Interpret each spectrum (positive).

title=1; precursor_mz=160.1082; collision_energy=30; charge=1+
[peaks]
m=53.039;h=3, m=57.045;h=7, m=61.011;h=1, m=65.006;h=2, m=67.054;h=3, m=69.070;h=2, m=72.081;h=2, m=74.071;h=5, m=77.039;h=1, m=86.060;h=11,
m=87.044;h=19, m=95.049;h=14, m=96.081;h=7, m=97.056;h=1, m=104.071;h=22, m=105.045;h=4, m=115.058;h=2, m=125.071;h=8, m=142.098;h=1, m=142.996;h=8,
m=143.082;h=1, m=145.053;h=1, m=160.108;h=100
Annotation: Mass differences fit H2O + NH3 to 125.071. [M+H]+ of C6H13N3O2, probably 4-[(N'-methylcarbamimidoyl)amino]butanoic acid, CN=C(N)NCCCC(=O)O. (p = 0.74). tR 414 s.
Chance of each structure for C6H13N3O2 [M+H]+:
  4-[(N'-methylcarbamimidoyl)amino]butanoic acid, CN=C(N)NCCCC(=O)O, p=74%
  not listed, p=26%

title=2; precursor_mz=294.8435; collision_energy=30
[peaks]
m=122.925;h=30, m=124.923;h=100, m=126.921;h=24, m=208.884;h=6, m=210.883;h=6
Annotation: Reads as inorganic or metal-containing ion. (p = 0.80). tR 414 s.

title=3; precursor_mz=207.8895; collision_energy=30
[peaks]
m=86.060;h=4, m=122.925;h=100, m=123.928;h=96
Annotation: Reads as inorganic or metal-containing ion. A better scan would help confirm this. (p = 0.78) The spectrum may be mixed. tR 415 s.

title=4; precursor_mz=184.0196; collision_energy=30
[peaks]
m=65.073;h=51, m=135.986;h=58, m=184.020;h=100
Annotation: The ion is C6H11KNOS+. Another ion of the same compound would help confirm this. tR 415 s.

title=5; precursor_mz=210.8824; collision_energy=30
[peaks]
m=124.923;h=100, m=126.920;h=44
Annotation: Reads as inorganic or metal-containing ion. A better scan would help confirm this. (p = 0.78). tR 416 s.

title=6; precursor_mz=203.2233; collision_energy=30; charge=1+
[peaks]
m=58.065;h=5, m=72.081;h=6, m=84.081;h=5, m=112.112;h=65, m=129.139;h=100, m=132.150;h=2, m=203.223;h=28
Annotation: C10H27N4+; most likely C10H26N4 as [M+H]+. No structure assigned. (p = 1.00). tR 416 s.
Chance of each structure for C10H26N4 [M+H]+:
  Spermine, NCCCNCCCCNCCCN, p=30%
  not listed, p=70%

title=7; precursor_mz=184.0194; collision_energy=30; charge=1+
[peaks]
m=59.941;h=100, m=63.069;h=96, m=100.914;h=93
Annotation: The ion is C6H11KNOS+. Another ion of the same compound would help confirm this. tR 419 s.

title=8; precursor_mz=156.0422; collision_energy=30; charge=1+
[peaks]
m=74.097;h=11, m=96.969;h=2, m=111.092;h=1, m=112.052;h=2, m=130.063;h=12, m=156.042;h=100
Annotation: Mass differences fit CO2 to 112.052, C3H9N to 96.969. tR 419 s.

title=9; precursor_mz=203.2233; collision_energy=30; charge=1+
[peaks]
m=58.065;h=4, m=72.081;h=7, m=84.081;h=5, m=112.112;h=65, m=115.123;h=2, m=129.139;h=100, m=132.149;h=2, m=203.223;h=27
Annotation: C10H27N4+; most likely C10H26N4 as [M+H]+. No structure assigned. (p = 0.99). tR 420 s.
Chance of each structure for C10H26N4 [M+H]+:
  Spermine, NCCCNCCCCNCCCN, p=30%
  not listed, p=70%

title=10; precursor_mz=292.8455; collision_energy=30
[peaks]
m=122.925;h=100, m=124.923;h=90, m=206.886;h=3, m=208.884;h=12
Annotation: Reads as inorganic or metal-containing ion. (p = 0.80). tR 420 s.

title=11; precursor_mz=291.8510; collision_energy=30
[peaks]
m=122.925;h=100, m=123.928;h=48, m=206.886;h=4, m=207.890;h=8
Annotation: Reads as inorganic or metal-containing ion. (p = 0.80). tR 421 s.

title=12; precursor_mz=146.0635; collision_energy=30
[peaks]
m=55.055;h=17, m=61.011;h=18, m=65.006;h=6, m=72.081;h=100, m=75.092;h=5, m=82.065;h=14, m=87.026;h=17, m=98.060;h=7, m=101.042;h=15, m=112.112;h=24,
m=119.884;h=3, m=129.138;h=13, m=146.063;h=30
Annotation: Tentatively 5-methylsulfinylpentyl nitrile, C[S+]([O-])CCCCC#N or a related isomer (C6H11NOS, [M+H]+). Class: Sulfoxides. (p = 0.51) The spectrum may be mixed. tR 421 s.
Chance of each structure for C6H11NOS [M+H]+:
  5-methylsulfinylpentyl nitrile, C[S+]([O-])CCCCC#N, p=39%
  not listed, p=61%

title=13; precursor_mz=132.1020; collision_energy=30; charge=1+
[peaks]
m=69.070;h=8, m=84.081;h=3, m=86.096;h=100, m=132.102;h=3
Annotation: Mass differences fit CH2O2 to 86.096. C6H14NO2+; most likely C6H13NO2 as [M+H]+. No structure assigned. (p = 0.78). tR 422 s.
Chance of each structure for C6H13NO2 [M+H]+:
  Leucine, CC(C)CC(N)C(=O)O, p=36%
  Isoleucine, CCC(C)C(N)C(=O)O, p=7%
  not listed, p=57%

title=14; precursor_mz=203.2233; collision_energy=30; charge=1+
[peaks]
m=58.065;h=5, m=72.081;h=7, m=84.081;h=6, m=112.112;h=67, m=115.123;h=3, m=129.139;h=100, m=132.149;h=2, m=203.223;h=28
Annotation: C10H27N4+; most likely C10H26N4 as [M+H]+. No structure assigned. (p = 1.00). tR 423 s.
Chance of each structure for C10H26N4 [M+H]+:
  Spermine, NCCCNCCCCNCCCN, p=30%
  not listed, p=70%

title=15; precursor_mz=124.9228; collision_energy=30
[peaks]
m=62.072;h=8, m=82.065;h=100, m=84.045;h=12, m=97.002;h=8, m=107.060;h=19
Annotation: Not annotated. tR 423 s.

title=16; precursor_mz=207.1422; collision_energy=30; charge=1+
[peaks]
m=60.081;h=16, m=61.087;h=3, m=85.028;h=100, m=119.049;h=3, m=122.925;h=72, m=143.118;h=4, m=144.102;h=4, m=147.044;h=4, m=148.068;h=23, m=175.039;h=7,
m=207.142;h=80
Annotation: Unassigned. The spectrum may be mixed. tR 424 s.

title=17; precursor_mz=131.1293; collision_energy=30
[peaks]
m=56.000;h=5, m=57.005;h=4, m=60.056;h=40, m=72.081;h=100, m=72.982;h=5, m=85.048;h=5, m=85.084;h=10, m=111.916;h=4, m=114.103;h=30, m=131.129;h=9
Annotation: Mass differences fit NH3 to 114.103. [M+H]+ of C5H14N4; probably Agmatine, N=C(N)NCCCCN or a near isomer. Class: Organonitrogen compounds. (p = 0.80). tR 425 s.
Chance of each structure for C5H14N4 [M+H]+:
  Agmatine, N=C(N)NCCCCN, p=44%
  not listed, p=56%

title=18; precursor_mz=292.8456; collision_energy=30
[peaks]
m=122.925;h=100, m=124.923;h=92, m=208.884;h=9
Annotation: Reads as inorganic or metal-containing ion. (p = 0.80). tR 425 s.

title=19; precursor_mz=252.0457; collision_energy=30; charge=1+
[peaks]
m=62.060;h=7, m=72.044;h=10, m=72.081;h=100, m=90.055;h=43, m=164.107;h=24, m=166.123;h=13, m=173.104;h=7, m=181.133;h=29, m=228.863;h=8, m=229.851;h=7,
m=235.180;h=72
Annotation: By mass alone: 72.044 C3H6NO+. tR 426 s.

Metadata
Sample origin: Arabidopsis thaliana
Mass spectrometer: Thermo Q Exactive HF hybrid Orbitrap
Sample metadata: material: plant tissue; method: HILIC amide, positive mode
Study: Arabidopsis Nit1 knockout metabolomics
